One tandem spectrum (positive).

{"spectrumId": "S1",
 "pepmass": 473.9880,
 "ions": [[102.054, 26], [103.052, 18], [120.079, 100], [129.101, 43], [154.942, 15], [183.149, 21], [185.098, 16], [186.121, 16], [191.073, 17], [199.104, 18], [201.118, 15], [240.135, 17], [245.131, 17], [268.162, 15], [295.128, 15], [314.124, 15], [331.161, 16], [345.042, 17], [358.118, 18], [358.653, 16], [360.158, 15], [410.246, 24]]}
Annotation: Small ions: 102.054 C4H8NO2+. Formula: undetermined. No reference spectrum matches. Retention 177 s.

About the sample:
Species: Fusobacterium nucleatum
Instrument: maXis
Study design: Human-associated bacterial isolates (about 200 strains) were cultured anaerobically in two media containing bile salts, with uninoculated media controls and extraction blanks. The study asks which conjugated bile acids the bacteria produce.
Material: bacterial culture
Method: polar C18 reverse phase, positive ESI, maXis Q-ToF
Extract: methanol
Time: 72 h anaerobic incubation
Strain: Fusobacterium nucleatum CTI_06
Medium: fecal culture medium with bile salts
Dataset: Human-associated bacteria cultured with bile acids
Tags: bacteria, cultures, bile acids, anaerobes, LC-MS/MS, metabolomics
